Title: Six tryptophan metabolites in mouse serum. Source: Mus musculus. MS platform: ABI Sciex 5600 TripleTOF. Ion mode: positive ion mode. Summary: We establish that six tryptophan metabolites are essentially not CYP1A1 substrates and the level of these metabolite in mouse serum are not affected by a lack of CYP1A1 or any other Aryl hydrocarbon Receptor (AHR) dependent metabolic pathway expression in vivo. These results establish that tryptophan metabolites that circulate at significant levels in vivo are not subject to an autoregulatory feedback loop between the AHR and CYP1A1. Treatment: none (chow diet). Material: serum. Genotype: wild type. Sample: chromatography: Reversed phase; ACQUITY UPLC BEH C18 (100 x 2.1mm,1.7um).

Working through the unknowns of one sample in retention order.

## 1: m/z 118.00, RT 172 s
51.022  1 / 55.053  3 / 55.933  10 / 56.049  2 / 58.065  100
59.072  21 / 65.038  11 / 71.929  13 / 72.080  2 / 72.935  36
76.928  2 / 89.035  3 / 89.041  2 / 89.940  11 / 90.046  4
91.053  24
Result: Likely inorganic or metal-containing ion. This scan alone may not settle the call. Estimated probability 0.78.

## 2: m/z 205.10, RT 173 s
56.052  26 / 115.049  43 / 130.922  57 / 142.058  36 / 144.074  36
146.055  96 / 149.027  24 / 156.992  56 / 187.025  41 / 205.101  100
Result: Likely inorganic or metal-containing ion. This scan alone may not settle the call. Estimated probability 0.78.

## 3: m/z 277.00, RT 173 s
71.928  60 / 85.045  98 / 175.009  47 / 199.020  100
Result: Likely inorganic or metal-containing ion. This scan alone may not settle the call. Estimated probability 0.78.

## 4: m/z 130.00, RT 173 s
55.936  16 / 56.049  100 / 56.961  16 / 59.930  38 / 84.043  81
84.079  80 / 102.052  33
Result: Likely inorganic or metal-containing ion. This scan alone may not settle the call. Estimated probability 0.78.

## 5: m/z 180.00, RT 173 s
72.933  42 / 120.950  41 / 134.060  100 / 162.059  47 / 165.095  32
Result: Likely inorganic or metal-containing ion. This scan alone may not settle the call. Estimated probability 0.78.

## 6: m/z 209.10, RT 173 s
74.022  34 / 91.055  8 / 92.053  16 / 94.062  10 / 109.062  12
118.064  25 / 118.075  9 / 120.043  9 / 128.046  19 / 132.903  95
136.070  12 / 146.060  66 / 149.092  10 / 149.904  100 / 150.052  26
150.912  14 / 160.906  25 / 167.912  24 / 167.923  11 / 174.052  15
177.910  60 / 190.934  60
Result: Likely inorganic or metal-containing ion. This scan alone may not settle the call. Estimated probability 0.78.

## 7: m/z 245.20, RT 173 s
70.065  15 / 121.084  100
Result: Likely inorganic or metal-containing ion. This scan alone may not settle the call. Estimated probability 0.78.

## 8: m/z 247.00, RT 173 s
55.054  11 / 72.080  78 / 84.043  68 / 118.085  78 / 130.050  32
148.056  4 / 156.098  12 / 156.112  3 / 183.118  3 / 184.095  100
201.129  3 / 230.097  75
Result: Likely inorganic or metal-containing ion. This scan alone may not settle the call. Estimated probability 0.78.

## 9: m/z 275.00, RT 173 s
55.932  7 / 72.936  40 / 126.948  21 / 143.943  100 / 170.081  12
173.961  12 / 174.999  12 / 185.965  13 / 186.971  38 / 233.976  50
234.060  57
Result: Likely inorganic or metal-containing ion. This scan alone may not settle the call. Estimated probability 0.78.

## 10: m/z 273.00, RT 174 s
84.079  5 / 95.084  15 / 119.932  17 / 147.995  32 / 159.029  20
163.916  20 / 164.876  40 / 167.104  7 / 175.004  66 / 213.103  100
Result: Likely inorganic or metal-containing ion. This scan alone may not settle the call. Estimated probability 0.78.

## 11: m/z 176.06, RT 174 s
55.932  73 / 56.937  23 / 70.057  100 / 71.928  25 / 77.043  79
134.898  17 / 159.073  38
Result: Likely inorganic or metal-containing ion. This scan alone may not settle the call. Estimated probability 0.78.

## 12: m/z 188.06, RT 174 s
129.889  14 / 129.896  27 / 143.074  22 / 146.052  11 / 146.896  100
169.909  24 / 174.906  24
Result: Likely inorganic or metal-containing ion. Estimated probability 0.80.

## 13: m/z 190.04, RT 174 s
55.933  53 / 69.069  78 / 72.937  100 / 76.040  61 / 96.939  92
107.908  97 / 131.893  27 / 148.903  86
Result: Likely inorganic or metal-containing ion. This scan alone may not settle the call. Estimated probability 0.78.

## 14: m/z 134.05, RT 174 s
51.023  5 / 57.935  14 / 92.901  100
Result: Likely inorganic or metal-containing ion. This scan alone may not settle the call. Estimated probability 0.78.

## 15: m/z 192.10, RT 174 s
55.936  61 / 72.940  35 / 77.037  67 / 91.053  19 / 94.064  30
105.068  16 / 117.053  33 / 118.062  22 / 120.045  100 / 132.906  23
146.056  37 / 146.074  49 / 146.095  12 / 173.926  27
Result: Likely inorganic or metal-containing ion. This scan alone may not settle the call. Estimated probability 0.78.
